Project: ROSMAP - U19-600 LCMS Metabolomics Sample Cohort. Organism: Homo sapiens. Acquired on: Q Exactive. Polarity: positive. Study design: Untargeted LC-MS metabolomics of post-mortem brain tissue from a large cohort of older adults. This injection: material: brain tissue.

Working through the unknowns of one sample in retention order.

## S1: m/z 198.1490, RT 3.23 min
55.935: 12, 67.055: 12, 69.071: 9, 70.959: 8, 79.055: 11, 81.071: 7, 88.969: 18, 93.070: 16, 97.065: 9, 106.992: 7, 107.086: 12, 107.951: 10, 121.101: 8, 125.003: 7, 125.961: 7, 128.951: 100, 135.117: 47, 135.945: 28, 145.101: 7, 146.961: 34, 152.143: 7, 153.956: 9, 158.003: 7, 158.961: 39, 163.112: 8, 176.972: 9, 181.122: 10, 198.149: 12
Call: Best ion formula, uncertain: C11H20NO2+. Some main peaks are unassigned, so the spectrum may be mixed.

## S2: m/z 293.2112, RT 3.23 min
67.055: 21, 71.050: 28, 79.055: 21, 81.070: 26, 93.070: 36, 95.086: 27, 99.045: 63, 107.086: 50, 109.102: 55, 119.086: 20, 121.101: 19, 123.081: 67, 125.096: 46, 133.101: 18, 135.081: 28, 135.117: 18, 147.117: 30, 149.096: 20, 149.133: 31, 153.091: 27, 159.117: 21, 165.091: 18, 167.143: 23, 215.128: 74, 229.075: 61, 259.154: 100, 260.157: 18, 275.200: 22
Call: Ion formula C18H29O3+; adduct and structure open. Confidence 0.98.
Annotated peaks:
- 67.055 = C5H7+
- 71.050 = C4H7O+
- 79.055 = C6H7+
- 81.070 = C6H9+
- 93.070 = C7H9+
- 95.086 = C7H11+ (loss of C11H18O3)
- 99.045 = C5H7O2+ (loss of C13H22O)
- 107.086 = C8H11+ (loss of C10H18O3)
- 109.102 = C8H13+ (loss of C10H16O3)
- 119.086 = C9H11+ (loss of C9H18O3)
- 121.101 = C9H13+ (loss of C9H16O3)
- 123.081 = C8H11O+ (loss of C10H18O2)
- 125.096 = C8H13O+ (loss of C10H16O2)
- 133.101 = C10H13+ (loss of C8H16O3)
- 135.081 = C9H11O+ (loss of C9H18O2)
- 135.117 = C10H15+ (loss of C8H14O3)
- 147.117 = C11H15+ (loss of C7H14O3)
- 149.096 = C10H13O+ (loss of C8H16O2)
- 149.133 = C11H17+ (loss of C7H12O3)
- 153.091 = C9H13O2+ (loss of C9H16O)
- 159.117 = C12H15+ (loss of C6H14O3)
- 165.091 = C10H13O2+ (loss of C8H16O)
- 167.143 = C11H19O+ (loss of C7H10O2)

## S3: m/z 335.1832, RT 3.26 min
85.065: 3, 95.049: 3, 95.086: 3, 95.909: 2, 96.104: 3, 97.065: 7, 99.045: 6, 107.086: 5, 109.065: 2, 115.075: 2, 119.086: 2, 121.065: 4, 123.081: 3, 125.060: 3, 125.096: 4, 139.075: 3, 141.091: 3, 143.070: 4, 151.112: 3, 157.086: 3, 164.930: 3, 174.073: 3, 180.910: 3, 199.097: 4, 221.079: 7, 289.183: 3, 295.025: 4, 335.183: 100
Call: Ion C17H28NaO5+, likely [M+Na]+ of C17H28O5; structure open. This ion alone may not settle the call. Confidence 0.83.
Annotated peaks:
- 85.065 = C5H9O+
- 95.049 = C6H7O+
- 95.086 = C7H11+
- 97.065 = C6H9O+
- 99.045 = C5H7O2+
- 107.086 = C8H11+
- 109.065 = C7H9O+
- 115.075 = C6H11O2+
- 119.086 = C9H11+
- 121.065 = C8H9O+
- 123.081 = C8H11O+
- 125.060 = C7H9O2+
- 125.096 = C8H13O+
- 139.075 = C8H11O2+ (loss of C9H17NaO3)
- 141.091 = C8H13O2+ (loss of C9H15NaO3)
- 143.070 = C7H11O3+ (loss of C10H17NaO2)
- 151.112 = C10H15O+ (loss of C7H13NaO4)
- 157.086 = C8H13O3+ (loss of C9H15NaO2)
- 199.097 = C10H15O4+ (loss of C7H13NaO)
- 221.079 = C10H14NaO4+ (loss of C7H14O)
- 335.183 = C17H28NaO5+ (precursor)

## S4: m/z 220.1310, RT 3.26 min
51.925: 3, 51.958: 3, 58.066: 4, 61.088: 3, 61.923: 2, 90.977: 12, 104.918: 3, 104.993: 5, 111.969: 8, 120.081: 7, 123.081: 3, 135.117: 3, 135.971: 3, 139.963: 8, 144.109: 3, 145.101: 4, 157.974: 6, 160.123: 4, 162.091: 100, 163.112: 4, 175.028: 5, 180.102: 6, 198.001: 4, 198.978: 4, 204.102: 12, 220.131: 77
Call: Reads as inorganic or metal-containing ion. This scan alone may not settle the call. Confidence 0.78.

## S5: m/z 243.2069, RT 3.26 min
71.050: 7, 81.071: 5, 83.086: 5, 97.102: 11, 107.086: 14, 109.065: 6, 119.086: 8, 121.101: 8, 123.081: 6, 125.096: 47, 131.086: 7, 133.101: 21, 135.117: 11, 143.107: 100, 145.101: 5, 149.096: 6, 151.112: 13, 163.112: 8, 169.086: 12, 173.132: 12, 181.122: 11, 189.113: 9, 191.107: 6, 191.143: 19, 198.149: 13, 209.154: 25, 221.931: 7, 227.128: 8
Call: Best ion formula, uncertain: C13H27N2O2+. This spectrum alone may not be enough to confirm it. Confidence 0.65.
Annotated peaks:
- 71.050 = C4H7O+ (loss of C9H20N2O)
- 81.071 = C6H9+ (loss of C7H18N2O2)
- 83.086 = C6H11+ (loss of C7H16N2O2)
- 97.102 = C7H13+ (loss of C6H14N2O2)
- 107.086 = C8H11+ (loss of C5H16N2O2)
- 109.065 = C7H9O+ (loss of C6H18N2O)
- 119.086 = C9H11+ (loss of C4H16N2O2)
- 121.101 = C9H13+ (loss of C4H14N2O2)
- 123.081 = C8H11O+ (loss of C5H16N2O)
- 125.096 = C8H13O+ (loss of C5H14N2O)
- 131.086 = C10H11+ (loss of C3H16N2O2)
- 133.101 = C10H13+ (loss of C3H14N2O2)
- 135.117 = C10H15+ (loss of C3H12N2O2)
- 143.107 = C8H15O2+ (loss of C5H12N2)
- 151.112 = C10H15O+ (loss of C3H12N2O)
- 198.149 = C11H20NO2+ (loss of C2H7N)
Candidates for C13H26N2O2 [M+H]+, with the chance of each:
- 15% N-[4-(butanoylamino)butyl]-3-methylbutanamide, CCCC(=O)NCCCCNC(=O)CC(C)C
- 3% CCCCC(=O)NCCCCNC(=O)CCC (in silico)
- 82% not listed

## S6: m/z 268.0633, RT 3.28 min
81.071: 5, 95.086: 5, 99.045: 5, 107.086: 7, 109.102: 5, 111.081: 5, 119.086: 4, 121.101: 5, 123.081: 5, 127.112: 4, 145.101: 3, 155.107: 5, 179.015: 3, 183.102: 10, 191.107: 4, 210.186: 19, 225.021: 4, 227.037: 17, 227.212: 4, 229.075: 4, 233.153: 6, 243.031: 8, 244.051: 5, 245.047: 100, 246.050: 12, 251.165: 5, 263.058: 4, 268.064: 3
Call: By mass alone: 123.081 C8H11O+, 111.081 C7H11O+, 107.086 C8H11+, 99.045 C5H7O2+, 81.071 C6H9+.

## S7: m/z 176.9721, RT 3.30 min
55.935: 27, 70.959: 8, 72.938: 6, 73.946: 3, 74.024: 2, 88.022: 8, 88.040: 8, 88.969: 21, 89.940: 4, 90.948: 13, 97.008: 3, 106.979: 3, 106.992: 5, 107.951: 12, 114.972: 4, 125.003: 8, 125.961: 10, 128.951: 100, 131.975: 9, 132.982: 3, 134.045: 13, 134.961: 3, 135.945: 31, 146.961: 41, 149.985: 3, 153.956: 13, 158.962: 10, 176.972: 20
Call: Reads as inorganic or metal-containing ion. Confidence 0.80.

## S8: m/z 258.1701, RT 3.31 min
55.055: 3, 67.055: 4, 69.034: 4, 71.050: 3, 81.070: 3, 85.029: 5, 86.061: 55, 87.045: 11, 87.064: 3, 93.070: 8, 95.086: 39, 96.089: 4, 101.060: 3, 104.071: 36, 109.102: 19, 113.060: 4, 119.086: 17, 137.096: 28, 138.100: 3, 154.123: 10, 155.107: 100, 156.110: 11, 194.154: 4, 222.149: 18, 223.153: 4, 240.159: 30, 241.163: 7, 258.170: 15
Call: Ion C13H24NO4+, likely [M+H]+ of C13H23NO4; structure open. Confidence 0.89.
Annotated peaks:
- 67.055 = C5H7+ (loss of C8H17NO4)
- 69.034 = C4H5O+ (loss of C9H19NO3)
- 85.029 = C4H5O2+ (loss of C9H19NO2)
- 86.061 = C4H8NO+ (loss of C9H16O3)
- 87.045 = C4H7O2+ (loss of C9H17NO2)
- 93.070 = C7H9+ (loss of C6H15NO4)
- 95.086 = C7H11+ (loss of C6H13NO4)
- 104.071 = C4H10NO2+ (loss of C9H14O2)
- 109.102 = C8H13+ (loss of C5H11NO4)
- 119.086 = C9H11+ (loss of C4H13NO4)
- 137.096 = C9H13O+ (loss of C4H11NO3)
- 154.123 = C9H16NO+ (loss of C4H8O3)
- 155.107 = C9H15O2+ (loss of C4H9NO2)
- 222.149 = C13H20NO2+ (loss of 2 H2O)
- 240.159 = C13H22NO3+ (loss of H2O)
- 258.170 = C13H24NO4+ (precursor)

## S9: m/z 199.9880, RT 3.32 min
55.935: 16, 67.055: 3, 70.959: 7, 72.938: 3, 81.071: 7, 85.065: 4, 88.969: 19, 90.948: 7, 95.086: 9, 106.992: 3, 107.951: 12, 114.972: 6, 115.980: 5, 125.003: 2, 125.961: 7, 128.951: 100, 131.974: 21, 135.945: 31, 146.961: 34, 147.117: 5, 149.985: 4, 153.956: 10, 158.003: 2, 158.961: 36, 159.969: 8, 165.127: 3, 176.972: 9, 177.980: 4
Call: Reads as inorganic or metal-containing ion. Confidence 0.80.

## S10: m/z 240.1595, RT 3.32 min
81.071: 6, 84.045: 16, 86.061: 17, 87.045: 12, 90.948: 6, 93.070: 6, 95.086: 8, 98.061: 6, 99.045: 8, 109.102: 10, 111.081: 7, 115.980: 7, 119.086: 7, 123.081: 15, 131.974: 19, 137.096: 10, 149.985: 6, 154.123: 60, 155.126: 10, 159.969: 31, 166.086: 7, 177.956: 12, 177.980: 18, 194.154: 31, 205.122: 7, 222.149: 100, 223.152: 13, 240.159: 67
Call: Ion C13H22NO3+, likely [M+H]+ of C13H21NO3; structure open. Confidence 0.78.
Annotated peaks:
- 81.071 = C6H9+ (loss of C7H13NO3)
- 84.045 = C4H6NO+ (loss of C9H16O2)
- 86.061 = C4H8NO+ (loss of C9H14O2)
- 87.045 = C4H7O2+ (loss of C9H15NO)
- 93.070 = C7H9+ (loss of C6H13NO3)
- 95.086 = C7H11+ (loss of C6H11NO3)
- 98.061 = C5H8NO+ (loss of C8H14O2)
- 99.045 = C5H7O2+ (loss of C8H15NO)
- 109.102 = C8H13+ (loss of C5H9NO3)
- 111.081 = C7H11O+ (loss of C6H11NO2)
- 119.086 = C9H11+ (loss of C4H11NO3)
- 123.081 = C8H11O+ (loss of C5H11NO2)
- 137.096 = C9H13O+ (loss of C4H9NO2)
- 154.123 = C9H16NO+ (loss of C4H6O2)
- 166.086 = C9H12NO2+ (loss of C4H10O)
- 194.154 = C12H20NO+ (loss of CH2O2)
- 205.122 = C13H17O2+ (loss of H2O + NH3)
- 222.149 = C13H20NO2+ (loss of H2O)
- 240.159 = C13H22NO3+ (precursor)

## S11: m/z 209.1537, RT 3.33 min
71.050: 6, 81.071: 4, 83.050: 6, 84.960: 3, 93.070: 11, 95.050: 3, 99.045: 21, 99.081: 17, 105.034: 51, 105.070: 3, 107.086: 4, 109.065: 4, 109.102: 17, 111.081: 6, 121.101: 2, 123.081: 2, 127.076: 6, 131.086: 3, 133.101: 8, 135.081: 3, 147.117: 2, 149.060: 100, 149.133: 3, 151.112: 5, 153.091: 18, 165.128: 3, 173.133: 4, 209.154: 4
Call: Ion C13H21O2+, likely [M+H]+ of C13H20O2; structure open. Confidence 0.88.
Annotated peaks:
- 71.050 = C4H7O+ (loss of C9H14O)
- 81.071 = C6H9+ (loss of C7H12O2)
- 83.050 = C5H7O+ (loss of C8H14O)
- 93.070 = C7H9+ (loss of C6H12O2)
- 99.045 = C5H7O2+ (loss of C8H14)
- 99.081 = C6H11O+ (loss of C7H10O)
- 105.034 = C7H5O+ (loss of C6H16O)
- 107.086 = C8H11+ (loss of C5H10O2)
- 109.065 = C7H9O+ (loss of C6H12O)
- 109.102 = C8H13+ (loss of C5H8O2)
- 111.081 = C7H11O+ (loss of C6H10O)
- 127.076 = C7H11O2+ (loss of C6H10)
- 133.101 = C10H13+ (loss of C3H8O2)
- 151.112 = C10H15O+ (loss of C3H6O)
- 153.091 = C9H13O2+ (loss of C4H8)
- 209.154 = C13H21O2+ (precursor)

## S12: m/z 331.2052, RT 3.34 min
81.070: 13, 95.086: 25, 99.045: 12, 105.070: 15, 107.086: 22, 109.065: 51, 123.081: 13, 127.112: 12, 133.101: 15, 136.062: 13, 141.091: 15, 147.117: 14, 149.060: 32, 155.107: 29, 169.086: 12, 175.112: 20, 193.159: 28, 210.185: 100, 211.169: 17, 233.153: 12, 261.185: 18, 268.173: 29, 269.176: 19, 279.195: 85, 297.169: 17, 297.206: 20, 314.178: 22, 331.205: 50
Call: Ion formula C16H31N2O3S+; adduct and structure open. This scan alone may not settle the call. Confidence 0.92.
Annotated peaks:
- 81.070 = C6H9+
- 95.086 = C7H11+
- 99.045 = C5H7O2+
- 105.070 = C8H9+
- 107.086 = C8H11+
- 109.065 = C7H9O+
- 123.081 = C8H11O+
- 127.112 = C8H15O+
- 133.101 = C10H13+ (loss of C6H18N2O3S)
- 141.091 = C8H13O2+ (loss of C8H18N2OS)
- 147.117 = C11H15+ (loss of C5H16N2O3S)
- 149.060 = C9H9O2+ (loss of C7H22N2OS)
- 155.107 = C9H15O2+ (loss of C7H16N2OS)
- 169.086 = C9H13O3+ (loss of C7H18N2S)
- 175.112 = C12H15O+ (loss of C4H16N2O2S)
- 193.159 = C13H21O+ (loss of C3H10N2O2S)
- 210.185 = C13H24NO+ (loss of C3H7NO2S)
- 211.169 = C13H23O2+ (loss of C3H8N2OS)
- 268.173 = C15H26NOS+ (loss of CH5NO2)
- 331.205 = C16H31N2O3S+ (precursor)

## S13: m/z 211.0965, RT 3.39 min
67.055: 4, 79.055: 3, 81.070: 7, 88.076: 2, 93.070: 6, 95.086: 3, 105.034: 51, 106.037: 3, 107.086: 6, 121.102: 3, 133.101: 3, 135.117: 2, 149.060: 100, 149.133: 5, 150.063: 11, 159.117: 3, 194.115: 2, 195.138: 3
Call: [M+H]+ of C11H14O4, probably 2-(2-Hydroxyethoxy)ethyl benzoate, O=C(OCCOCCO)c1ccccc1. Class: Benzene and substituted derivatives. Confidence 0.73.
Annotated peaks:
- 81.070 = C6H9+ (loss of C5H6O4)
- 93.070 = C7H9+ (loss of C4H6O4)
- 105.034 = C7H5O+ benzoyl
- 107.086 = C8H11+ (loss of C3H4O4)
- 149.060 = C9H9O2+ (loss of C2H6O2)
Candidates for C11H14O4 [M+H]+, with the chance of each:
- 73% 2-(2-Hydroxyethoxy)ethyl benzoate, O=C(OCCOCCO)c1ccccc1
- 27% not listed

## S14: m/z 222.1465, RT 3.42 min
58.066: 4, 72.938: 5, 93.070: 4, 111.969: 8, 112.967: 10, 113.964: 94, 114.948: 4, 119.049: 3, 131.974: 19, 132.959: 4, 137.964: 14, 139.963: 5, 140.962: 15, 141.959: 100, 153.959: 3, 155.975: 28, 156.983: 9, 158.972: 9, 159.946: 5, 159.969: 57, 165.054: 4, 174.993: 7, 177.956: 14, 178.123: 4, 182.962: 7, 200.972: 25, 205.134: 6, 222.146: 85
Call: Reads as inorganic or metal-containing ion. Confidence 0.80.

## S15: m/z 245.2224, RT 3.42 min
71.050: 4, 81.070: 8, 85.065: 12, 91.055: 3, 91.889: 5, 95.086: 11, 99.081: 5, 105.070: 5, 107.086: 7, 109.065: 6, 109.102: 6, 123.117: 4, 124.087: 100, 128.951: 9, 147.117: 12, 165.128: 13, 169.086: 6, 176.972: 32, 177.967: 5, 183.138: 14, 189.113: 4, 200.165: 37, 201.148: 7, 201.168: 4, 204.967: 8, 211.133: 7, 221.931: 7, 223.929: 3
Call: Losses from the precursor: C2H7N to 200.165. By mass alone: 85.065 C5H9O+.
